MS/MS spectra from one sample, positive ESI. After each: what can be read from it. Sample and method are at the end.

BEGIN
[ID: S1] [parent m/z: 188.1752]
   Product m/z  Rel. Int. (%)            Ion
       58.0656             15       C3H8N+
       72.0811            100      C4H10N+
       79.0817              2
       84.0808              5      C5H10N+
       86.0965              4      C5H12N+
      100.0756             66     C5H10NO+
      105.0806              2
      112.1117              7      C7H14N+
      114.0911             25     C6H12NO+
      117.1018              8    C5H13N2O+
      131.1177              6    C6H15N2O+
      170.0809              2
      171.1487             58    C9H19N2O+
      188.1752             62 C9H22N3O+ (precursor)
END
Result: Likely N8-Acetylspermidine, CC(=O)NCCCCNCCCN or a close isomer (C9H21N3O, [M+H]+). Likely class: Carboximidic acids and derivatives. Estimated probability 0.72. It comes off at 1.5 min.
Ranked candidates for C9H21N3O [M+H]+: 0.30 N1-Acetylspermidine, CC(=O)NCCCNCCCCN | 0.06 N8-Acetylspermidine, CC(=O)NCCCCNCCCN | 0.64 something else

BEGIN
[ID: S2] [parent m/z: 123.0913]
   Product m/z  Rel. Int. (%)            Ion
       75.9850              8
       81.0449             47      C4H5N2+
       81.0472              8
       81.0700             10        C6H9+
       82.0527             27
       94.0139              7
      123.0914            100 C7H11N2+ (precursor)
END
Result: Likely formula C7H10N2 ([M+H]+, ion C7H11N2+). Estimated probability 0.81. It comes off at 1.6 min.
Ranked candidates for C7H10N2 [M+H]+: 0.35 5-but-3-enyl-1H-imidazole, C=CCCc1cnc[nH]1 | 0.65 something else

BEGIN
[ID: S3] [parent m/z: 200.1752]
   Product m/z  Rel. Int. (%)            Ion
       70.0655            100       C4H8N+
       72.0811              6      C4H10N+
       75.9830              3
       84.0810             12      C5H10N+
       89.1073             14     C4H13N2+
      112.0754             72     C6H10NO+
      114.0911             13     C6H12NO+
      129.1019              6    C6H13N2O+
      137.1149              8
      143.1177             13    C7H15N2O+
      154.1416             10
      157.1332             29    C8H17N2O+
      182.1365              8
      200.1754              5 C10H22N3O+ (precursor)
END
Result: Likely formula C10H21N3O ([M+H]+, ion C10H22N3O+). Estimated probability 0.71. It comes off at 1.3 min.

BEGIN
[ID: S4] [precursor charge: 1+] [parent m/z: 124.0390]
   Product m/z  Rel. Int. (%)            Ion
       53.0391              3        C4H5+
       72.0860              3
       78.0340              8       C5H4N+
       80.0497             41       C5H6N+
       96.0443             23      C5H6NO+
      124.0390            100 C6H6NO2+ (precursor)
END
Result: Likely nicotinic acid, O=C(O)c1cccnc1 (C6H5NO2, [M+H]+). Likely class: Pyridines and derivatives. Estimated probability 0.74. It comes off at 1.6 min.
Ranked candidates for C6H5NO2 [M+H]+: 0.74 nicotinic acid, O=C(O)c1cccnc1 | 0.07 Isonicotinic acid, O=C(O)c1ccncc1 | 0.03 1,4-dihydrofuro[3,4-b]pyrrol-6-one, O=C1OCc2cc[nH]c21 | 0.16 something else

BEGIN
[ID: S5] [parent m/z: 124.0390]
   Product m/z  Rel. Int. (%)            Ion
       53.0392              3        C4H5+
       78.0341              7       C5H4N+
       80.0497             41       C5H6N+
       81.0449              4
       82.0482              6
       83.0562              3
       96.0443             27      C5H6NO+
      124.0390            100 C6H6NO2+ (precursor)
END
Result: Likely nicotinic acid, O=C(O)c1cccnc1 (C6H5NO2, [M+H]+). Likely class: Pyridines and derivatives. Estimated probability 0.73. It comes off at 1.4 min.
Ranked candidates for C6H5NO2 [M+H]+: 0.73 nicotinic acid, O=C(O)c1cccnc1 | 0.07 Isonicotinic acid, O=C(O)c1ccncc1 | 0.03 1,4-dihydrofuro[3,4-b]pyrrol-6-one, O=C1OCc2cc[nH]c21 | 0.17 something else

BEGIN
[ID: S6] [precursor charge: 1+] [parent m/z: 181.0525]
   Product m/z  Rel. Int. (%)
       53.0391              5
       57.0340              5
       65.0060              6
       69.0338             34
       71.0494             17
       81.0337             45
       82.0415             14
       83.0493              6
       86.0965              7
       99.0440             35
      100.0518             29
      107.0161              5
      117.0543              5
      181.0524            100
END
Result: Small ions: 117.0543 C5H9O3+, 71.0494 C4H7O+. No confident formula. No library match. It comes off at 1.3 min.

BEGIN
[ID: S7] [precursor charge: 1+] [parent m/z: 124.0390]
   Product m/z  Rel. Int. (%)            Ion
       53.0391              2        C4H5+
       78.0340              5       C5H4N+
       80.0497             37       C5H6N+
       93.9082              1
       93.9135              1
       96.0444             23      C5H6NO+
      124.0391            100 C6H6NO2+ (precursor)
END
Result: Likely nicotinic acid, O=C(O)c1cccnc1 (C6H5NO2, [M+H]+). Likely class: Pyridines and derivatives. Estimated probability 0.74. It comes off at 1.3 min.
Ranked candidates for C6H5NO2 [M+H]+: 0.74 nicotinic acid, O=C(O)c1cccnc1 | 0.07 Isonicotinic acid, O=C(O)c1ccncc1 | 0.03 1,4-dihydrofuro[3,4-b]pyrrol-6-one, O=C1OCc2cc[nH]c21 | 0.16 something else

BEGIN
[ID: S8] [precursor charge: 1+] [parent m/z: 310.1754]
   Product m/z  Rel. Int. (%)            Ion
       54.0177              2
       75.9862              3
       84.0809            100      C5H10N+
       93.9011              3
      101.1070              5     C5H13N2+
      112.1113              2
      129.1017             26    C6H13N2O+
      135.0873              3
      136.0753              4
      147.1123              8   C6H15N2O2+
      285.8412              2
      287.9963              3
      293.1491             10  C15H21N2O4+
      310.1753             26 C15H24N3O4+ (precursor)
END
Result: Tentatively H-Lys-Tyr-OH, NCCCCC(N)C(=O)NC(Cc1ccc(O)cc1)C(=O)O or a related isomer (C15H23N3O4, [M+H]+). Likely class: Carboxylic acids and derivatives. Estimated probability 0.57. It comes off at 1.4 min.
Ranked candidates for C15H23N3O4 [M+H]+: 0.57 H-Lys-Tyr-OH, NCCCCC(N)C(=O)NC(Cc1ccc(O)cc1)C(=O)O | 0.07 tyrosyllysine, NCCCCC(NC(=O)C(N)Cc1ccc(O)cc1)C(=O)O | 0.36 something else

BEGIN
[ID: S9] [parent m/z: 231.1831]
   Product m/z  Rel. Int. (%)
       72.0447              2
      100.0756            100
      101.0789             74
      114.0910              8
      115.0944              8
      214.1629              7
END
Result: Small ions: 114.0910 C6H12NO+, 100.0756 C5H10NO+. No confident formula. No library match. It comes off at 1.5 min.

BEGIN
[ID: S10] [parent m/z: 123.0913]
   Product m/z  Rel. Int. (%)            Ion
       59.0003              2
       75.9791              2
       80.0496              6       C5H6N+
       81.0449             40      C4H5N2+
       82.0527             26
       93.9130              4
       98.9775              3
      108.0682              4
      123.0914            100 C7H11N2+ (precursor)
END
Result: Likely formula C7H10N2 ([M+H]+, ion C7H11N2+). Estimated probability 0.73. It comes off at 1.2 min.

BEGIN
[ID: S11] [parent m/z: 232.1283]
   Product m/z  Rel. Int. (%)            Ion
       72.0810             11      C4H10N+
       87.0553             24     C3H7N2O+
      100.0755            100     C5H10NO+
      101.0788             98
      102.0792             47
      102.0828             15
      115.0943             13
      127.0865             18    C6H11N2O+
      152.0702             50    C8H10NO2+
      173.0916             26   C7H13N2O3+
      186.1234              9   C8H16N3O2+
      198.0755             37
      215.1025              7   C9H15N2O4+
      215.1657              9
END
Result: Ion formula probably C9H18N3O4+. The call may need more than this one scan. Estimated probability 0.67. It comes off at 1.6 min.
Ranked candidates for C9H17N3O4 [M+H]+: 0.21 Asn-Val, CC(C)C(NC(=O)C(N)CC(N)=O)C(=O)O | 0.79 something else

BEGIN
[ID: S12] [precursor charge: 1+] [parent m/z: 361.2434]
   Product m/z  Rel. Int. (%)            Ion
       74.0604              7      C3H8NO+
       84.0809             15      C5H10N+
       86.0966              8      C5H12N+
       94.0039              5       C3N3O+
       94.0081              6
      101.0710              8     C4H9N2O+
      123.9301              7
      129.1017             24    C6H13N2O+
      130.0860             30    C6H12NO2+
      147.1123             71   C6H15N2O2+
      179.9670              6
      187.1437             86   C9H19N2O2+
      215.1379              9  C10H19N2O3+
      361.2431            100 C16H33N4O5+ (precursor)
END
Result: Likely formula C16H32N4O5 ([M+H]+, ion C16H33N4O5+). Likely class: Polypeptides. Estimated probability 0.98. It comes off at 1.5 min.
Ranked candidates for C16H32N4O5 [M+H]+: 0.18 threonylisoleucyllysine, CCC(C)C(NC(=O)C(N)C(C)O)C(=O)NC(CCCCN)C(=O)O | 0.05 threonylleucyllysine, CC(C)CC(NC(=O)C(N)C(C)O)C(=O)NC(CCCCN)C(=O)O | 0.77 something else

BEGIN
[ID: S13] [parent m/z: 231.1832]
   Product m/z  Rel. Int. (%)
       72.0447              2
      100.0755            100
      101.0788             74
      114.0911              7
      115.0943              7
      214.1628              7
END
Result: Small ions: 114.0911 C6H12NO+, 100.0755 C5H10NO+. No confident formula. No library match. It comes off at 1.6 min.

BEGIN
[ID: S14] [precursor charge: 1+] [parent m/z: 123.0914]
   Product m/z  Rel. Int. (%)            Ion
       75.9862              2
       78.8882              1
       81.0449             41      C4H5N2+
       82.0527             23
       95.0491              2
      123.0914            100 C7H11N2+ (precursor)
END
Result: Likely formula C7H10N2 ([M+H]+, ion C7H11N2+). Estimated probability 0.82. It comes off at 1.4 min.
Ranked candidates for C7H10N2 [M+H]+: 0.35 5-but-3-enyl-1H-imidazole, C=CCCc1cnc[nH]1 | 0.65 something else

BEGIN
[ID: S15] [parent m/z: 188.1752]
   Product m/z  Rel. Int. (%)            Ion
       58.0656             14       C3H8N+
       72.0810            100      C4H10N+
       84.0809              4      C5H10N+
       86.0965              4      C5H12N+
       88.0394              4
      100.0756             68     C5H10NO+
      112.1116              5      C7H14N+
      114.0911             19     C6H12NO+
      117.1017              8    C5H13N2O+
      128.0702              4
      131.1174              7    C6H15N2O+
      171.1487             50    C9H19N2O+
      179.8457              5
      188.1752             49 C9H22N3O+ (precursor)
END
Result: Likely N8-Acetylspermidine, CC(=O)NCCCCNCCCN or a close isomer (C9H21N3O, [M+H]+). Likely class: Carboximidic acids and derivatives. Estimated probability 0.72. It comes off at 1.6 min.
Ranked candidates for C9H21N3O [M+H]+: 0.30 N1-Acetylspermidine, CC(=O)NCCCNCCCCN | 0.06 N8-Acetylspermidine, CC(=O)NCCCCNCCCN | 0.64 something else

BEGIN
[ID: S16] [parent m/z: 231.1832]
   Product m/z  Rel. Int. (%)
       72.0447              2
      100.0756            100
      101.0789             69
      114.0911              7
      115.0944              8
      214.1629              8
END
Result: Small ions: 114.0911 C6H12NO+, 100.0756 C5H10NO+. No confident formula. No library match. It comes off at 1.3 min.

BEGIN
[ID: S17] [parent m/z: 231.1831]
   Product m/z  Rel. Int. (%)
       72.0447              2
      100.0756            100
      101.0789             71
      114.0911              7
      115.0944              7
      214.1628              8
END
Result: Small ions: 114.0911 C6H12NO+, 100.0756 C5H10NO+. No confident formula. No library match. It comes off at 1.3 min.

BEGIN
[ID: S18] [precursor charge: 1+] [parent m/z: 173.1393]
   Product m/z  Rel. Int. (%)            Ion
       60.0561              2
       72.0447              4
       72.0811             11      C4H10N+
       86.0964              2
      113.1071             38     C6H13N2+
      114.0911            100     C6H12NO+
      115.0863             15    C5H11N2O+
      131.1176             10    C6H15N2O+
      156.1129             49    C7H14N3O+
      173.1394             61 C7H17N4O+ (precursor)
END
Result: Likely Acetylagmatine, CC(=O)NCCCCNC(=N)N (C7H16N4O, [M+H]+). Likely class: Carboxylic acids and derivatives. Estimated probability 0.81. It comes off at 1.4 min.
Ranked candidates for C7H16N4O [M+H]+: 0.81 Acetylagmatine, CC(=O)NCCCCNC(=N)N | 0.19 something else

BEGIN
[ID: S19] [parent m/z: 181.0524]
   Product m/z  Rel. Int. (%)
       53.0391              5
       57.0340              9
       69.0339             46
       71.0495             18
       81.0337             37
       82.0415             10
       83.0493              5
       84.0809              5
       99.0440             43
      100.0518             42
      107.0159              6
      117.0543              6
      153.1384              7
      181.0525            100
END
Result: Small ions: 117.0543 C5H9O3+, 71.0495 C4H7O+. No confident formula. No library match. It comes off at 1.4 min.

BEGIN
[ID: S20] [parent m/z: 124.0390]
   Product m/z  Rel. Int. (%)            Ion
       53.0392              4        C4H5+
       78.0340              8       C5H4N+
       80.0497             36       C5H6N+
       82.0482              3
       96.0444             25      C5H6NO+
      124.0390            100 C6H6NO2+ (precursor)
END
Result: Likely nicotinic acid, O=C(O)c1cccnc1 (C6H5NO2, [M+H]+). Likely class: Pyridines and derivatives. Estimated probability 0.74. It comes off at 1.5 min.
Ranked candidates for C6H5NO2 [M+H]+: 0.74 nicotinic acid, O=C(O)c1cccnc1 | 0.07 Isonicotinic acid, O=C(O)c1ccncc1 | 0.03 1,4-dihydrofuro[3,4-b]pyrrol-6-one, O=C1OCc2cc[nH]c21 | 0.16 something else

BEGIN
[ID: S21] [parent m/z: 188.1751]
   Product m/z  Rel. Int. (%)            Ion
       58.0656             12       C3H8N+
       72.0810            100      C4H10N+
       84.0808              5      C5H10N+
       86.0965              7      C5H12N+
       94.0359              3
      100.0755             65     C5H10NO+
      112.1117              4
      114.0911             27     C6H12NO+
      117.1019              6    C5H13N2O+
      131.1174              5    C6H15N2O+
      135.0602              3
      155.0722              3
      171.1487             58    C9H19N2O+
      188.1752             54 C9H22N3O+ (precursor)
END
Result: Likely N8-Acetylspermidine, CC(=O)NCCCCNCCCN or a close isomer (C9H21N3O, [M+H]+). Likely class: Carboximidic acids and derivatives. Estimated probability 0.72. It comes off at 1.5 min.
Ranked candidates for C9H21N3O [M+H]+: 0.30 N1-Acetylspermidine, CC(=O)NCCCNCCCCN | 0.06 N8-Acetylspermidine, CC(=O)NCCCCNCCCN | 0.64 something else

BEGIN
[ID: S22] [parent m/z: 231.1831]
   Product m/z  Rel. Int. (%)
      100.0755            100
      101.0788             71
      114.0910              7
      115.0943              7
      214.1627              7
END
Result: Small ions: 114.0910 C6H12NO+, 100.0755 C5H10NO+. No confident formula. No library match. It comes off at 1.5 min.

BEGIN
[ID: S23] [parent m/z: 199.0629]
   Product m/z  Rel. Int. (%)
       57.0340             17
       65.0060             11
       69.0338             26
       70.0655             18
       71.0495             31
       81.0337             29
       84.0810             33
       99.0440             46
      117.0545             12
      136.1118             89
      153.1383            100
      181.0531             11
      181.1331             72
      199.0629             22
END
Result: Neutral losses: H2O to 181.0531. Small ions: 84.0810 C5H10N+, 81.0337 C5H5O+, 69.0338 C4H5O+. Possible markers: 84.0810 (lysine or pipecolate immonium). No confident formula. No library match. It comes off at 1.3 min.

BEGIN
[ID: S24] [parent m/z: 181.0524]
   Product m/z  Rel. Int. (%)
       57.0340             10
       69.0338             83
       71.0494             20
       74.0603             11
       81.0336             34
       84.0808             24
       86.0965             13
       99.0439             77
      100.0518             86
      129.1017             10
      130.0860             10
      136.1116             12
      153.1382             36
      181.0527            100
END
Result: Small ions: 71.0494 C4H7O+. No confident formula. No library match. It comes off at 1.4 min.

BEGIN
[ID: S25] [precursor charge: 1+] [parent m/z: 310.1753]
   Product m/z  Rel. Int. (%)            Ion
       84.0809            100      C5H10N+
      101.1072              8     C5H13N2+
      129.1020             25    C6H13N2O+
      130.0856              2
      147.1126              6   C6H15N2O2+
      293.1490              7  C15H21N2O4+
      310.1753             22 C15H24N3O4+ (precursor)
END
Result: Tentatively H-Lys-Tyr-OH, NCCCCC(N)C(=O)NC(Cc1ccc(O)cc1)C(=O)O or a related isomer (C15H23N3O4, [M+H]+). Likely class: Carboxylic acids and derivatives. Estimated probability 0.58. It comes off at 1.5 min.
Ranked candidates for C15H23N3O4 [M+H]+: 0.58 H-Lys-Tyr-OH, NCCCCC(N)C(=O)NC(Cc1ccc(O)cc1)C(=O)O | 0.07 tyrosyllysine, NCCCCC(NC(=O)C(N)Cc1ccc(O)cc1)C(=O)O | 0.35 something else

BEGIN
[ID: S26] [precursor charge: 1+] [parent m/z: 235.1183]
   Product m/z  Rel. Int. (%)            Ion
       59.9498              2
       70.0654             13 C4H8N+ pyrrolinium (proline/pyrrolidine immonium)
       93.9663              2
      110.0711             17 C5H8N3+ histidine immonium
      123.8418              2
      135.0902              3
      162.1020              4     C9H12N3+
      166.0608              6    C7H8N3O2+
      176.0257              2
      207.1236              3   C10H15N4O+
      217.1075              3   C11H13N4O+
      225.0192              4
      225.0320              5
      235.1182            100 C11H15N4O2+ (precursor)
END
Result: Likely Cyclo(his-pro), O=C1C(Cc2cnc[nH]2)N=C(O)C2CCCN12 (C11H14N4O2, [M+H]+). Likely class: Carboxylic acids and derivatives. Estimated probability 0.84. It comes off at 1.4 min.
Ranked candidates for C11H14N4O2 [M+H]+: 0.84 Cyclo(his-pro), O=C1C(Cc2cnc[nH]2)N=C(O)C2CCCN12 | 0.16 something else

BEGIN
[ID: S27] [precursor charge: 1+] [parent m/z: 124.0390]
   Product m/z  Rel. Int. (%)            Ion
       53.0391              3        C4H5+
       78.0342              5       C5H4N+
       80.0497             35       C5H6N+
       81.0449              3
       82.0482              2
       83.0562              2
       96.0444             23      C5H6NO+
      102.0652              2
      102.9808              2
      124.0391            100 C6H6NO2+ (precursor)
END
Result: Likely nicotinic acid, O=C(O)c1cccnc1 (C6H5NO2, [M+H]+). Likely class: Pyridines and derivatives. Estimated probability 0.73. It comes off at 1.3 min.
Ranked candidates for C6H5NO2 [M+H]+: 0.73 nicotinic acid, O=C(O)c1cccnc1 | 0.07 Isonicotinic acid, O=C(O)c1ccncc1 | 0.03 1,4-dihydrofuro[3,4-b]pyrrol-6-one, O=C1OCc2cc[nH]c21 | 0.17 something else

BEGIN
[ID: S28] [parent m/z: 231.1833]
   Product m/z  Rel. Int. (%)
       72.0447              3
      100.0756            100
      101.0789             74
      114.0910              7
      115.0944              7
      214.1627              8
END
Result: Small ions: 100.0756 C5H10NO+. No confident formula. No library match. It comes off at 1.4 min.

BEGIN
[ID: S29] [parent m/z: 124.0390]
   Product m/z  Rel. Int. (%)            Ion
       69.0237              2
       75.9862              3
       78.0341              6       C5H4N+
       80.0497             34       C5H6N+
       82.0482              2
       96.0444             27      C5H6NO+
      112.9660              2
      124.0391            100 C6H6NO2+ (precursor)
END
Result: Likely nicotinic acid, O=C(O)c1cccnc1 (C6H5NO2, [M+H]+). Likely class: Pyridines and derivatives. Estimated probability 0.73. It comes off at 1.4 min.
Ranked candidates for C6H5NO2 [M+H]+: 0.73 nicotinic acid, O=C(O)c1cccnc1 | 0.07 Isonicotinic acid, O=C(O)c1ccncc1 | 0.03 1,4-dihydrofuro[3,4-b]pyrrol-6-one, O=C1OCc2cc[nH]c21 | 0.17 something else

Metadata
Sample: run type: pooled QC; method: positive ionization, MS/MS, C18 HPLC-HRMS
Dataset: Comparative metabolomics with Metaboseek reveals functions of peroxisomal alpha-oxidation in C. elegans
Repository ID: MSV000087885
